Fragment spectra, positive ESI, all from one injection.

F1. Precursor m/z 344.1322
136.062:999 326.123:634[C15H20NO7+ (loss of H2O)] 308.112:396[C15H18NO6+ (loss of 2 H2O)] 280.117:302[C14H18NO5+ (loss of CH2O2 + H2O)] 165.055:281[C9H9O3+] 182.081:241[C9H12NO3+] 148.076:224[C9H10NO+] 81.034:216[C5H5O+] 136.076:203[C8H10NO+] 70.065:128[C4H8N+] 327.126:124 194.081:106[C10H12NO3+] 123.044:86[C7H7O2+] 127.039:84[C6H7O3+] 97.028:80[C5H5O2+] 86.096:78[C5H12N+] 147.044:77[C9H7O2+] 309.115:75 107.049:71[C7H7O+] 144.066:65[C6H10NO3+] 129.102:62 260.091:60[C14H14NO4+ (loss of CH8O4)]
The ion is C15H22NO8+. Class: Carboxylic acids and derivatives. Eluted at 26 s.

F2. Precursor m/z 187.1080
116.071:999[C5H10NO2+ (loss of C3H5NO)] 70.065:590[C4H8N+] 184.013:314 72.081:309[C4H10N+] 187.108:174[C8H15N2O3+ (precursor)] 84.081:134[C5H10N+] 129.102:120[C6H13N2O+ (loss of C2H2O2)] 166.002:80 124.037:75 130.086:63[C6H12NO2+ (loss of C2H3NO)] 117.074:62 100.076:61[C5H10NO+ (loss of C3H5NO2)] 86.096:54[C5H12N+] 118.086:49[C5H12NO2+ (loss of C3H3NO)] 162.025:45 126.091:40[C7H12NO+ (loss of CH3NO2)] 144.014:36
Likely Alanyl-proline, CC(N)C(=O)N1CCCC1C(=O)O or a close isomer (C8H14N2O3, [M+H]+). Class: Carboxylic acids and derivatives. Eluted at 22 s.
Structure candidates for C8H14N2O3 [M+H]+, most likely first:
73% Alanyl-proline, CC(N)C(=O)N1CCCC1C(=O)O
27% not listed

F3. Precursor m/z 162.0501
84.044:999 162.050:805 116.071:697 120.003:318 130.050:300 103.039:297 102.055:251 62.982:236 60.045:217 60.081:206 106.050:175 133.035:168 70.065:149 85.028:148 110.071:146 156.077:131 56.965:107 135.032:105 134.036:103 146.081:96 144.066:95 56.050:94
Precursor loses C3H6 to 120.003. Low-mass fragments fit 106.050 C3H8NO3+, 84.044 C4H6NO+, 60.045 C2H6NO+. Commonly read as 84.044 (glutamate or glutamine fragment), though other structures fit. Formula: undetermined. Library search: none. Eluted at 23 s.

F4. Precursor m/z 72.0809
55.055:999[C4H7+ (loss of NH3)] 72.081:562[C4H10N+ (precursor)] 59.521:373 57.058:278 68.527:109 58.998:71 56.058:71 56.050:55[C3H6N+ (loss of CH4)]
Best ion formula, uncertain: C4H10N+. Eluted at 29 s.

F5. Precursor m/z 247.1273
86.096:999[C5H12N+] 72.081:340[C4H10N+] 118.086:110[C5H12NO2+] 200.128:86 148.061:69[C5H10NO4+ (loss of C5H9NO)] 87.100:64 84.044:64[C4H6NO+] 247.129:59[C10H19N2O5+ (precursor)] 228.123:42 130.050:38 70.065:33
Tentatively aspartylleucine, CC(C)CC(NC(=O)C(N)CC(=O)O)C(=O)O or a related isomer (C10H18N2O5, [M+H]+). Class: Carboxylic acids and derivatives. Eluted at 27 s.

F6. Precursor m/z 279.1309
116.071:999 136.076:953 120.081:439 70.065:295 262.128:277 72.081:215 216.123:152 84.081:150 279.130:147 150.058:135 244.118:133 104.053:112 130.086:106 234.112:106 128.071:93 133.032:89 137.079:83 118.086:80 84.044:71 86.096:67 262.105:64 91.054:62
Low-mass fragments fit 120.081 C8H10N+, 118.086 C5H12NO2+, 116.071 C5H10NO2+, 91.054 C7H7+, 86.096 C5H12N+, 84.081 C5H10N+, 84.044 C4H6NO+, 72.081 C4H10N+, 70.065 C4H8N+. Commonly read as 120.081 (phenylalanine immonium), 84.081 (lysine or pipecolate immonium), 70.065 (proline immonium), though other structures fit. Formula candidates: C9H19N4O6+ (score 0.26, explains 82%). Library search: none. Eluted at 34 s.

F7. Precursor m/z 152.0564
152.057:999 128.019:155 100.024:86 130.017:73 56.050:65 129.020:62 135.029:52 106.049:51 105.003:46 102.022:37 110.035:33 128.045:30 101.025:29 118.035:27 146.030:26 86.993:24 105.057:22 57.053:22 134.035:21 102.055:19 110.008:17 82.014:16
The ion is C5H6N5O+. Eluted at 22 s.

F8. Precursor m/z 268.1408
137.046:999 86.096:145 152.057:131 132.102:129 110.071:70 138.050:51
Best ion formula, uncertain: C10H22NO7+. Another ion of the same compound would help confirm this. Eluted at 25 s.

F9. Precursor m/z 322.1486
322.149:999[C13H24NO8+ (precursor)] 218.139:137[C10H20NO4+] 148.133:91[C7H18NO2+] 86.096:89[C5H12N+] 132.102:56[C6H14NO2+] 262.128:56[C11H20NO6+ (loss of C2H4O2)] 232.154:54[C11H22NO4+ (loss of C2H2O4)] 73.029:33[C3H5O2+] 72.081:32[C4H10N+] 260.148:31[C12H22NO5+ (loss of CH2O3)] 267.133:27 70.065:24[C4H8N+] 112.051:23 60.081:22[C3H10N+] 129.102:21 136.076:20[C8H10NO+] 84.081:20[C5H10N+] 150.058:19 74.061:16[C3H8NO+] 159.076:16 304.137:15[C13H22NO7+ (loss of H2O)] 104.054:15
Best ion formula, uncertain: C13H24NO8+. Eluted at 30 s.

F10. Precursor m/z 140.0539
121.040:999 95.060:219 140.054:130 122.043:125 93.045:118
[M+H]+ of C6H6N2O2; best candidate, uncertain: Urocanic acid, O=C(O)C=Cc1cnc[nH]1. What was isolated is the M+1 isotope of that ion. Eluted at 25 s.

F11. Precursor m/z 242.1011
242.100:999[C9H17NNaO5+ (precursor)] 127.050:600 112.051:595 86.096:200[C5H12N+] 84.081:171[C5H10N+] 70.065:150[C4H8N+] 117.055:114[C5H9O3+] 112.038:112[C3H7NNaO2+] 153.052:99[C6H10NaO3+ (loss of C3H7NO2)] 224.089:99[C9H15NNaO4+ (loss of H2O)] 84.044:82[C4H6NO+] 99.044:67[C5H7O2+] 197.129:65 72.081:62[C4H10N+] 129.102:59 226.069:46[C8H13NNaO5+ (loss of CH4)] 110.071:45 180.066:39 147.113:37 132.102:36[C6H14NO2+] 187.144:36 116.071:34[C5H10NO2+]
The ion is C9H17NNaO5+. Eluted at 34 s.

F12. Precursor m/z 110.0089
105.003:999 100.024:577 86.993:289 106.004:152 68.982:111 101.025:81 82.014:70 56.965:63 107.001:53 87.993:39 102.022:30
Likely magnesium adduct ion: MgC3H4NO2+. Eluted at 22 s.

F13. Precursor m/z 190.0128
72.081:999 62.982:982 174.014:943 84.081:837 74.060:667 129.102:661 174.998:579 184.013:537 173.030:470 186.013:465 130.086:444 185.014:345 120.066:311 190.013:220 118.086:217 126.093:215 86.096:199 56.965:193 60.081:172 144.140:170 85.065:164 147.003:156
Best ion formula, uncertain: C5H5KN5O+. Another ion of the same compound would help confirm this. Much of the strong signal is not assigned to this ion. Eluted at 21 s.

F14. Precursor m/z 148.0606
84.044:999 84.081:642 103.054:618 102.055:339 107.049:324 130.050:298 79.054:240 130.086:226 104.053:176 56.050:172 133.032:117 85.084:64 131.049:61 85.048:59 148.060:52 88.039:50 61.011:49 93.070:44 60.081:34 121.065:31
glutamic acid, NC(CCC(=O)O)C(=O)O; C5H9NO4, [M+H]+. No standard was run. Eluted at 34 s.

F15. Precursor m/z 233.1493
74.060:999[C3H8NO+] 86.096:377[C5H12N+] 132.102:325[C6H14NO2+] 187.144:251[C9H19N2O2+ (loss of CH2O2)] 233.149:139[C10H21N2O4+ (precursor)] 56.050:99[C3H6N+] 215.139:57[C10H19N2O3+ (loss of H2O)] 101.071:53[C4H9N2O+] 102.055:49[C4H8NO2+] 72.081:46[C4H10N+] 75.063:40 58.066:36 84.044:35 186.113:31 188.148:31
C10H21N2O4+; most likely C10H20N2O4 as [M+H]+. No structure assigned. Class: Carboxylic acids and derivatives. Eluted at 35 s.
Structure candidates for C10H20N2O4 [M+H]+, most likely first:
30% Threonylleucine, CC(C)CC(NC(=O)C(N)C(C)O)C(=O)O
10% Thr-Ile, CCC(C)C(NC(=O)C(N)C(C)O)C(=O)O
60% not listed

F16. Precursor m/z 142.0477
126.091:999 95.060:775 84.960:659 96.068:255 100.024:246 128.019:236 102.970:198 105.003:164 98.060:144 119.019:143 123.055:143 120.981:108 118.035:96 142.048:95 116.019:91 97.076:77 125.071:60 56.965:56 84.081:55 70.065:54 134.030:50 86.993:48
Best ion formula, uncertain: C4H9NNaO3+. Another ion of the same compound would help confirm this. Eluted at 20 s.

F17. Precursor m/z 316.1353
316.136:999[C12H23NNaO7+ (precursor)] 137.046:426 196.095:321[C8H15NNaO3+] 143.032:261[C4H8NaO4+] 182.081:162[C9H12NO3+] 165.055:152[C9H9O3+] 169.986:137 70.065:125[C4H8N+] 136.076:108[C8H10NO+] 154.084:97[C6H13NNaO2+] 86.096:88[C5H12N+] 236.125:85[C11H19NNaO3+ (loss of CH4O4)] 201.061:85 202.069:64[C6H13NNaO5+] 280.115:59 143.118:56 298.125:56[C12H21NNaO6+ (loss of H2O)] 72.081:52[C4H10N+] 218.115:42 116.071:38[C5H10NO2+] 84.081:35[C5H10N+] 147.076:32
Best ion formula, uncertain: C12H23NNaO7+. Eluted at 25 s.

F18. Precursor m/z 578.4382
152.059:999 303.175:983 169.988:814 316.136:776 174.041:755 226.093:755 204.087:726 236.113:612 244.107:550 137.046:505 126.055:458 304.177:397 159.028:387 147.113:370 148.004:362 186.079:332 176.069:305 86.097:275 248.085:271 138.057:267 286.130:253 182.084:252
Low-mass fragments fit 86.097 C5H12N+. Commonly read as 86.097 (leucine or isoleucine immonium), though other structures fit. Formula: undetermined. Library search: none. Eluted at 26 s.

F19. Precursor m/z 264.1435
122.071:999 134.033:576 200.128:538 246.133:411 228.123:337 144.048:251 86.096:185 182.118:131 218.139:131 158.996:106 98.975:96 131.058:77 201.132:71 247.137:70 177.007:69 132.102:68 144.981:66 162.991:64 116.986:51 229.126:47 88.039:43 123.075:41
The ion is C11H22NO6+. A better scan would help confirm this. Eluted at 24 s.

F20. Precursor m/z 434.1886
434.189:999[C17H32N5O4S2+ (precursor)] 137.046:461 169.097:451[C8H13N2O2+] 72.081:290[C4H10N+] 201.069:258 127.087:159[C6H11N2O+] 323.157:120[C12H27N4O2S2+] 70.065:111[C4H8N+] 86.096:68[C5H12N+] 416.178:66[C17H30N5O3S2+ (loss of H2O)] 183.113:58[C9H15N2O2+] 112.039:54[C5H6NO2+] 306.129:53[C12H24N3O2S2+] 257.197:52[C12H25N4O2+] 112.112:47[C7H14N+] 84.081:46[C5H10N+] 240.170:46[C12H22N3O2+] 235.057:44 392.178:42[C15H30N5O3S2+ (loss of C2H2O)] 272.142:42[C12H22N3O2S+] 170.101:41 159.059:41[C6H11N2OS+]
C17H32N5O4S2+; most likely C17H31N5O4S2 as [M+H]+. No structure assigned. A better scan would help confirm this. Eluted at 30 s.

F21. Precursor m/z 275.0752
159.028:999[C5H4N4NaO+] 86.096:390 143.118:228 230.138:177 258.132:143 131.082:123 159.076:113[C6H11N2O3+] 72.081:104[C4H10N+] 132.102:87 74.060:72[C3H8NO+] 118.086:67 113.071:58[C5H9N2O+] 88.039:55[C3H6NO2+] 160.032:54 171.113:54 86.060:51[C4H8NO+] 212.128:50 129.102:45 85.028:39 144.102:35 173.128:34 84.081:33
[M+Na]+ of C10H12N4O4; best candidate, uncertain: Deoxyinosine, O=c1[nH]cnc2c1ncn2C1CC(O)C(CO)O1. A better scan would help confirm this. Eluted at 31 s.
Structure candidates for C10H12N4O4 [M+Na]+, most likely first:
68% Deoxyinosine, O=c1[nH]cnc2c1ncn2C1CC(O)C(CO)O1
32% not listed

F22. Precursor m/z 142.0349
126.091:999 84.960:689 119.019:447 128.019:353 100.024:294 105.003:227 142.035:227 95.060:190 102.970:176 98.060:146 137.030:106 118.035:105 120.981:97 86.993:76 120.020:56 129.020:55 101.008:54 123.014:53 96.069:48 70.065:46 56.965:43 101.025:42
Precursor loses C2H2O to 100.024. Formula: undetermined. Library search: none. Eluted at 24 s.

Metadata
Species: Mus musculus
Acquired on: Q-Exactive
Preparation in this study: Fecal pellets extracted with 50/50 water/methanol; LC-MS/MS on a Q-Exactive.
Sample metadata: genotype: LDLR knockout; setting: On counter; medium: high-fat diet; material: feces; dose: 8 weeks; latitude and longitude as deposited: 32.84 N, 117.26 W; extract: 50/50 water/methanol; treatment: room air control; cage: 4; time: collection 6
Project: Mouse Fecal Metabolites
